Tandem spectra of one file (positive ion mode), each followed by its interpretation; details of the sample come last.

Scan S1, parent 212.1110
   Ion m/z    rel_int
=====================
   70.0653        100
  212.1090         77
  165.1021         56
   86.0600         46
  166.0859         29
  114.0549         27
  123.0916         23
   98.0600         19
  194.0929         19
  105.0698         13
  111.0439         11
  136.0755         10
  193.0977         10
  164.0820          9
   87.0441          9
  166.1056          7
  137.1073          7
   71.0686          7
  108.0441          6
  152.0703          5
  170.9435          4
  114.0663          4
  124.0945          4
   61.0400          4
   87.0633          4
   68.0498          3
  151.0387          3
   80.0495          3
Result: Ion C10H15N2O3+, likely [M+H]+ of C10H14N2O3; structure open. Likely class: Carboxylic acids and derivatives. The selected precursor is its M+1 isotope peak. (p = 0.83). RT = 2.1 min

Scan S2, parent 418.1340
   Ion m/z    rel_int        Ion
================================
  207.0650        100 C11H11O4+
  225.0756         45 C11H13O5+ (loss of C6H11NO6)
  175.0387         24 C10H7O3+
  145.1011         12  C11H13+
  208.0682          7
  189.0907          5 C12H13O2+
  147.0439          5  C9H7O2+
  193.0493          5 C10H9O4+
  117.0696          4    C9H9+
   85.0284          4  C4H5O2+
  137.0956          4
  119.0490          3
  171.0805          3
  143.0850          3
   91.0540          3
  149.0598          3
  210.0520          3
  226.0795          2
  141.0180          2
  192.0415          2
  113.0231          2
  114.0659          2
Result: [M+NH4]+ of C17H20O11; a weak lead is Sinapic acid glucuronide, COc1cc(C=CC(=O)O)cc(OC)c1OC1OC(C(=O)O)C(O)C(O)C1O or something close to it. Likely class: Organooxygen compounds. (p = 0.52). RT = 2.1 min.
Structure candidates for C17H20O11 [M+NH4]+, most likely first: Sinapic acid glucuronide, COc1cc(C=CC(=O)O)cc(OC)c1OC1OC(C(=O)O)C(O)C(O)C1O: 0.11 | none of these: 0.89

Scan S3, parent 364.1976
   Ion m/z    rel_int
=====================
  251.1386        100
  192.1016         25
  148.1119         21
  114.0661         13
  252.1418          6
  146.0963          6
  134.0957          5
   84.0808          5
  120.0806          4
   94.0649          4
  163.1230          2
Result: Ion formula probably C16H30NO8+. A better scan would help confirm this. RT = 2.1 min

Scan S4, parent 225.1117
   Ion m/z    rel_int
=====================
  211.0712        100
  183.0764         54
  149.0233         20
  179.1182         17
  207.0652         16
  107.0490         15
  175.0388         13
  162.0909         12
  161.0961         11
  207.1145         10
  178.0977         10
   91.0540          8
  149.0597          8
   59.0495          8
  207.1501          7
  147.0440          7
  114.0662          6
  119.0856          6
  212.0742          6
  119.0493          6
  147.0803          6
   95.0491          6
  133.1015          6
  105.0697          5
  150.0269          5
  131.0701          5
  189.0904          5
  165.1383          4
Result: Ion C12H17O4+, likely [M+H]+ of C12H16O4; structure open. Much of the strong signal is not assigned to this ion. RT = 2.1 min

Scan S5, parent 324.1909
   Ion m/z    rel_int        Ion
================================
  163.0866        100 C9H11N2O+ (loss of C7H15NO3)
  324.1906         53 C16H26N3O4+ (precursor)
   85.0283         34  C4H5O2+
  265.1186         28 C13H17N2O4+ (loss of C3H9N)
  181.0972         27 C9H13N2O2+ (loss of C7H13NO2)
  162.1118         23 C7H16NO3+ (loss of C9H10N2O)
  175.0770         21
  222.0209         14
  157.0761         12 C10H9N2+ (loss of C6H17NO4)
   60.0812         12  C3H10N+
   62.0606         11  C2H8NO+
  178.0866         10 C10H12NO2+ (loss of C6H14N2O2)
  144.1018         10 C7H14NO2+ (loss of C9H12N2O2)
  158.9962         10
  135.0912          8 C8H11N2+ (loss of C8H15NO4)
  115.0753          5 C6H11O2+
  181.0493          5 C9H9O4+ (loss of C7H17N3)
  121.1009          5   C9H13+
  127.0385          5 C6H7O3+ (loss of C10H19N3O)
  205.0016          4
   85.0649          4   C5H9O+
  127.0752          4 C7H11O2+ (loss of C9H15N3O2)
  195.1128          4 C10H15N2O2+ (loss of C6H11NO2)
   69.0701          4    C5H9+
  114.0662          4 C4H8N3O+
  150.0914          4
  203.0819          3
  196.9879          3
Result: Ion formula probably C16H26N3O4+. (p = 0.51). RT = 2.1 min

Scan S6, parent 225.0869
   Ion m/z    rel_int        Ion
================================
  211.0712        100 C9H11N2O4+ (loss of CH2)
  183.0764         51 C8H11N2O3+ (loss of C2H2O)
  149.0234         26 C8H5O3+ (loss of C2H8N2O)
  207.0649         18
  175.0389         17
  179.1181         15
  178.0979         11
  147.0439         11 C9H7O2+ (loss of CH6N2O2)
  161.0959          9
  107.0489          9 C7H7O+ (loss of C3H6N2O3)
   59.0495          8 C3H7O+ (loss of C7H6N2O3)
  207.1151          8
  119.0490          8 C8H7O+ (loss of C2H6N2O3)
   91.0541          7 C7H7+ (loss of C3H6N2O4)
  207.1492          7
  162.0911          7
  110.0598          6 C6H8NO+ (loss of C4H5NO3)
  189.0885          5
  149.0600          5 C9H9O2+ (loss of CH4N2O2)
  114.0663          5
  119.0855          5 C9H11+ (loss of CH2N2O4)
  124.0393          5 C6H6NO2+ (loss of C4H7NO2)
  147.0802          5
  212.0751          5
  225.0870          5 C10H13N2O4+ (precursor)
  150.0267          4
  165.1381          4
  192.0419          4
Result: Ion formula probably C10H13N2O4+. The call may need more than this one scan. (p = 0.83). RT = 2.1 min

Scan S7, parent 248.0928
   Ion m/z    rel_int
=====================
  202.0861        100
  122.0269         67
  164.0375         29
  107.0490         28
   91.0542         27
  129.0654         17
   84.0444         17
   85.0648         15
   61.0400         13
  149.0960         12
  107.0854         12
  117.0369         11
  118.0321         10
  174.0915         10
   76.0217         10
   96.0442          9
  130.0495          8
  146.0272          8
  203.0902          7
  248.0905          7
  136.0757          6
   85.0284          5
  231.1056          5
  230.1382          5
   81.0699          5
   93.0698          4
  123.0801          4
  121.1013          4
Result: By mass alone: 149.0960 C10H13O+, 136.0757 C8H10NO+, 130.0495 C5H8NO3+, 107.0854 C8H11+, 107.0490 C7H7O+, 96.0442 C5H6NO+, 91.0542 C7H7+, 85.0648 C5H9O+, 85.0284 C4H5O2+, 84.0444 C4H6NO+. Commonly read as 91.0542 (benzyl or tropylium), 84.0444 (glutamate or glutamine fragment), though other structures fit. No confident formula. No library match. RT = 2.0 min

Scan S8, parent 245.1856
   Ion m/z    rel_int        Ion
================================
   86.0965        100 C5H12N+ (loss of C7H13NO3)
  157.0760         47
   84.0808         44 C5H10N+ (loss of C7H15NO3)
   85.0284         36 C4H5O2+ (loss of C8H20N2O)
  163.0026         34
  130.0500         18 C5H8NO3+ (loss of C7H17N)
  158.0601         18
   61.0400         16
  182.1538         16 C11H20NO+ (loss of CH5NO2)
  199.0865         12
   72.0809         12 C4H10N+ (loss of C8H15NO3)
  175.0863         10
  144.9918         10
  167.1066         10 C10H15O2+ (loss of C2H10N2O)
  245.1862          9 C12H25N2O3+ (precursor)
  130.0647          8 C9H8N+ (loss of C3H17NO3)
  130.0862          7 C6H12NO2+ (loss of C6H13NO)
  147.0761          7 C5H11N2O3+ (loss of C7H14)
   69.0700          6 C5H9+ (loss of C7H16N2O3)
   70.0654          6 C4H8N+ (loss of C8H17NO3)
  118.0864          6 C5H12NO2+ (loss of C7H13NO)
   84.9598          6
   84.0443          5 C4H6NO+ (loss of C8H19NO2)
  129.0658          5 C5H9N2O2+ (loss of C7H16O)
  125.0234          5 C6H5O3+ (loss of C6H20N2)
  181.0123          5
  203.0815          5
  187.0964          5
Result: Ion formula probably C12H25N2O3+. (p = 0.61). RT = 2.0 min

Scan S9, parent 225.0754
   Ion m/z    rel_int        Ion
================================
  211.0712        100
  207.0649         86 C11H11O4+ (loss of H2O)
  175.0389         79 C10H7O3+ (loss of CH6O2)
  183.0767         45
  119.0491         34 C8H7O+ (loss of C3H6O4)
  147.0439         33 C9H7O2+ (loss of C2H6O3)
   59.0495         32 C3H7O+ (loss of C8H6O4)
  178.0977         30
  149.0234         21 C8H5O3+ (loss of C3H8O2)
  192.0415         17 C10H8O4+•
   91.0541         16 C7H7+ (loss of C4H6O5)
  131.0700         16
  161.0958         15
  179.1180         15
   61.0400         14
  119.0854         12 C9H11+ (loss of C2H2O5)
  114.0659         12
  147.0803         11 C10H11O+ (loss of CH2O4)
  107.0493          9 C7H7O+ (loss of C4H6O4)
  207.1127          9
  165.0547          9 C9H9O3+ (loss of C2H4O2)
  123.0442          8 C7H7O2+ (loss of C4H6O3)
  179.1040          8
  111.0438          7 C6H7O2+ (loss of C5H6O3)
  124.0393          7
  189.0905          7
  113.0596          7 C6H9O2+ (loss of C5H4O3)
  133.1012          7
Result: The ion is C11H13O5+. (p = 0.99). RT = 2.1 min

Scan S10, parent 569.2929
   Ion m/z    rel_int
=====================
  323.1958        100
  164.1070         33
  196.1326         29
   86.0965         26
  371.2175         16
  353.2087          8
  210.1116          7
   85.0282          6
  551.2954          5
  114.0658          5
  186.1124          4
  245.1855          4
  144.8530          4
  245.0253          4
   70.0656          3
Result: By mass alone: 164.1070 C10H14NO+, 86.0965 C5H12N+, 85.0282 C4H5O2+. Commonly read as 86.0965 (leucine or isoleucine immonium), though other structures fit. No confident formula. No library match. RT = 2.0 min

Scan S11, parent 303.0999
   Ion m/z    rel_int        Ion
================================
  172.0425        100 C7H10NO2S+ (loss of C5H9NO3)
   85.0284         66  C4H5O2+
   95.0855         47   C7H11+
  215.0849         40 C9H15N2O2S+ (loss of C3H4O3)
  197.0741         29 C9H13N2OS+ (loss of C3H6O4)
  261.0894         26 C10H17N2O4S+ (loss of C2H2O)
  257.0949         24 C11H17N2O3S+ (loss of CH2O2)
  130.0497         20 C5H8NO3+ (loss of C7H11NO2S)
  141.0909         19 C8H13O2+ (loss of C4H6N2O3S)
  163.1228         17 C10H15N2+ (loss of C2H4O5S)
   84.0444         17  C4H6NO+
  198.0582         17 C9H12NO2S+ (loss of C3H7NO3)
   88.0392         13 C3H6NO2+
   60.0811         13  C3H10N+
  123.0802         11 C8H11O+ (loss of C4H8N2O4S)
  170.0632         10 C8H12NOS+ (loss of C4H7NO4)
  244.0631         10 C10H14NO4S+ (loss of C2H5NO)
   70.0654          8   C4H8N+
  113.0959          7 C7H13O+ (loss of C5H6N2O4S)
   86.0964          7  C5H12N+
  159.1020          7 C8H15O3+ (loss of C4H4N2O2S)
  140.0708          7 C7H10NO2+ (loss of C5H9NO3S)
  101.0418          6   C5H9S+
   86.0317          6
   96.0888          6
   76.0217          6  C2H6NS+
  180.0473          5 C9H10NOS+ (loss of C3H9NO4)
  118.0319          5 C4H8NOS+ (loss of C8H11NO4)
Result: Ion C12H19N2O5S+, likely [M+H]+ of C12H18N2O5S; structure open. Likely class: Carboxylic acids and derivatives. (p = 0.88). RT = 2.0 min

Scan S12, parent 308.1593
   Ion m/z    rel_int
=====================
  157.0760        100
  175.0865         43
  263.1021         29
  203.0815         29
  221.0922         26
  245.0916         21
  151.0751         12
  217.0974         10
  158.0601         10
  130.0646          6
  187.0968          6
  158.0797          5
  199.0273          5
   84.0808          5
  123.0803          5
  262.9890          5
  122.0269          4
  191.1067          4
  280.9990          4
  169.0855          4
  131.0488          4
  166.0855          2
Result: Mass differences fit C2H7N to 263.1021, C3H9NO2 to 217.0974. Tentative formulas, best first: C15H22N3O4+, score 0.51. Top candidate: [M+H]+ of C15H21N3O4. Assuming C15H22N3O4+: fragment formulas: 263.1021 C13H15N2O4+, 245.0916 C13H13N2O3+, 221.0922 C11H13N2O3+, 217.0974 C12H13N2O2+, 203.0815 C11H11N2O2+, 191.1067 C12H15O2+, 187.0968 C9H15O4+, 175.0865 C10H11N2O+, 169.0855 C9H13O3+, 158.0601 C10H8NO+, 157.0760 C10H9N2+, 151.0751 C9H11O2+, 130.0646 C9H8N+, 123.0803 C8H11O+, 84.0808 C5H10N+. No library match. RT = 2.1 min

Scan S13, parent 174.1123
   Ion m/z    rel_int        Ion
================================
   86.0964        100 C5H12N+ (loss of C3H4O3)
  128.1068         40 C7H14NO+ (loss of CH2O2)
  132.1017         15 C6H14NO2+ (loss of C2H2O)
   69.0702          4 C5H9+ (loss of C3H7NO3)
  174.1131          4 C8H16NO3+ (precursor)
   87.0996          3
  156.1020          3
  146.0602          2
Result: [M+H]+ of C8H15NO3; a weak lead is N-acetyl-l-leucine, CC(=O)NC(CC(C)C)C(=O)O or something close to it. Likely class: Carboxylic acids and derivatives. (p = 0.63). RT = 2.0 min.
Structure candidates for C8H15NO3 [M+H]+, most likely first: N-acetyl-l-leucine, CC(=O)NC(CC(C)C)C(=O)O: 0.63 | N-Acetyl-allo-isoleucine, CCC(C)C(NC(C)=O)C(=O)O: 0.06 | N-acetyl-d-norleucine, CCCCC(NC(C)=O)C(=O)O: 0.06 | none of these: 0.25

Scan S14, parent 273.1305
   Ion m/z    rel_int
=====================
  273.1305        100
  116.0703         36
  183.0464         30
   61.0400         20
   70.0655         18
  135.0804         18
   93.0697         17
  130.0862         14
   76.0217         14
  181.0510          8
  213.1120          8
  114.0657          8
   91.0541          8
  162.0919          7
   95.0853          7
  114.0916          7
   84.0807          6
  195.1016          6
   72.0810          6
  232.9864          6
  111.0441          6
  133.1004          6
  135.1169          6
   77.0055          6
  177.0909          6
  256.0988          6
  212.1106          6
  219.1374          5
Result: By mass alone: 135.1169 C10H15+, 135.0804 C9H11O+, 133.1004 C10H13+, 130.0862 C6H12NO2+, 116.0703 C5H10NO2+, 114.0916 C6H12NO+, 114.0657 C4H8N3O+, 95.0853 C7H11+, 93.0697 C7H9+, 91.0541 C7H7+, 84.0807 C5H10N+, 72.0810 C4H10N+, 70.0655 C4H8N+. Commonly read as 91.0541 (benzyl or tropylium), 84.0807 (lysine or pipecolate immonium), 70.0655 (proline immonium), though other structures fit. No confident formula. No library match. RT = 2.0 min

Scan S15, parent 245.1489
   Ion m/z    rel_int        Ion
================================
  130.0498        100 C5H8NO3+ (loss of C6H13NO)
  147.0762         32 C5H11N2O3+ (loss of C6H10O)
  129.0656         30 C5H9N2O2+ (loss of C6H12O2)
  157.0760         28 C10H9N2+ (loss of CH12O4)
   84.0444         21 C4H6NO+ (loss of C7H15NO3)
   81.0699         18 C6H9+ (loss of C5H12N2O4)
  163.0025         15
   85.0284         13 C4H5O2+ (loss of C7H16N2O2)
  116.1069         12 C6H14NO+ (loss of C5H7NO3)
  158.0602         12
   83.0604         11 C4H7N2+ (loss of C7H14O4)
   61.0400         10
  199.0861          8
  175.0869          8 C10H11N2O+ (loss of CH10O3)
   96.0443          7 C5H6NO+ (loss of C6H15NO3)
   86.0964          7 C5H12N+ (loss of C6H9NO4)
  101.0708          6 C4H9N2O+ (loss of C7H12O3)
  131.0484          6 C9H7O+ (loss of C2H14N2O3)
  103.0541          5 C8H7+ (loss of C3H14N2O4)
  191.1069          5
  167.1066          5 C10H15O2+ (loss of CH6N2O2)
   70.0654          5 C4H8N+ (loss of C7H13NO4)
   99.0803          4 C6H11O+ (loss of C5H10N2O3)
  107.0490          4 C7H7O+ (loss of C4H14N2O3)
  144.9919          4
  203.0819          4
  228.1227          3
  107.0854          3
Result: [M+H]+ of C11H20N2O4; best candidate, uncertain: isocaproylglutamine, CC(C)CCC(=O)NC(CCC(N)=O)C(=O)O. Likely class: Carboxylic acids and derivatives. (p = 0.62). RT = 2.1 min.
Structure candidates for C11H20N2O4 [M+H]+, most likely first: isocaproylglutamine, CC(C)CCC(=O)NC(CCC(N)=O)C(=O)O: 0.62 | hexanoylglutamine, CCCCCC(=O)NC(CCC(N)=O)C(=O)O: 0.17 | none of these: 0.21

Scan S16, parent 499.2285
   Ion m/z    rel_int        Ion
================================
  114.0661        100
   85.0284         62  C4H5O2+
  499.2288         61 C23H35N2O10+ (precursor)
  379.1861         55 C19H27N2O6+ (loss of C4H8O4)
  266.1379         35 C14H20NO4+
  130.0652         22   C9H8N+
  200.0696         22 C12H10NO2+
  176.0711         17 C10H10NO2+
  144.1016         16 C7H14NO2+
  120.0443         15  C7H6NO+
   94.0651         12   C6H8N+
  207.0651         12 C11H11O4+
  158.0599         12 C10H8NO+
   60.0811         12  C3H10N+
  148.0754         11 C9H10NO+
  281.0107         10
  323.0284          6
  172.0754          6 C11H10NO+
  186.0543          6 C11H8NO2+
  218.0816          5 C12H12NO3+
  337.1768          5 C17H25N2O5+ (loss of C6H10O5)
  380.1870          5
  127.0394          4  C6H7O3+
  463.2038          4
  130.0865          4 C6H12NO2+
   97.0280          4
  278.1041          4
  115.0696          3
Result: Ion C23H35N2O10+, likely [M+H]+ of C23H34N2O10; structure open. (p = 0.82). RT = 2.0 min.
Structure candidates for C23H34N2O10 [M+H]+, most likely first: C[N+](C)(C)CC(CC(=O)[O-])OC(=O)CCC(=O)c1ccccc1NC1OC(CO)C(O)C(O)C1O (in silico): 0.15 | none of these: 0.85

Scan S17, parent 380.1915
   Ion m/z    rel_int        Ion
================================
  151.1116        100 C10H15O+
   84.0808         85
  123.1165         70   C9H15+
  254.1575         44
  169.1225         44 C10H17O2+
  107.0854         44   C8H11+
  317.1881         42
   95.0855         27   C7H11+
  133.1011         22  C10H13+
  129.0547         22  C6H9O3+
  123.0804         21  C8H11O+
   93.0699         19    C7H9+
  109.1010         16   C8H13+
  235.0818         15 C9H15O7+ (loss of C7H15NO2)
   81.0699         13    C6H9+
  130.0861         13
  141.0180         13  C6H5O4+
  167.1063         11 C10H15O2+
   97.0647         11   C6H9O+
  141.0910         10 C8H13O2+
  101.0596         10  C5H9O2+
  171.0834          6
  149.0962          6 C10H13O+
  185.1172          5 C10H17O3+ (loss of C6H13NO6)
  168.1099          5
  114.0661          4
   85.0282          4  C4H5O2+
  204.1030          4
Result: Ion formula probably C16H30NO9+. A better scan would help confirm this. (p = 0.85). RT = 2.0 min

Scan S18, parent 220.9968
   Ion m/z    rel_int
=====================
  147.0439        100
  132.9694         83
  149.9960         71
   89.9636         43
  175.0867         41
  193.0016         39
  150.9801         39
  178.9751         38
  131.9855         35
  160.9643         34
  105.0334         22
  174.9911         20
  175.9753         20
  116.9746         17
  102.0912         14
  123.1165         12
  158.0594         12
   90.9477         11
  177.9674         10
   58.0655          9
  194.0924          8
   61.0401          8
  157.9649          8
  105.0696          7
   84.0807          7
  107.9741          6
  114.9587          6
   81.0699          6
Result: Reads as iron adduct ion (FeC3H9N4O4+). (p = 0.94). RT = 2.0 min

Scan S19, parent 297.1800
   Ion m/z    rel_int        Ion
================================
  136.0756        100 C8H10NO+ (loss of C7H15NO3)
  297.1797         43 C15H25N2O4+ (precursor)
   61.0400         29
   85.0284         27  C4H5O2+
   60.0812         14  C3H10N+
  238.1073          7 C12H16NO4+ (loss of C3H9N)
  137.0797          5
  144.1019          4 C7H14NO2+ (loss of C8H11NO2)
  154.0862          4 C8H12NO2+ (loss of C7H13NO2)
  105.0332          4 C7H5O+ (loss of C8H20N2O3)
  130.0864          2
  103.0390          2
  174.0913          2
  114.0661          2
Result: Ion formula probably C15H25N2O4+. Another ion of the same compound would help confirm this. (p = 0.87). RT = 2.1 min

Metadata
Source: Homo sapiens
Acquired on: Q Exactive
Study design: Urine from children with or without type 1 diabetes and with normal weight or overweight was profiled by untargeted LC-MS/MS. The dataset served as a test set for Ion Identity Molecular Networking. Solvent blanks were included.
This injection: clinical group: type 1 diabetes, overweight; method: C18 RP-UHPLC, positive mode, Q Exactive; material: urine
Data set: IIN - Seed Urine Data
Keywords: Urine, Diabetes, Human
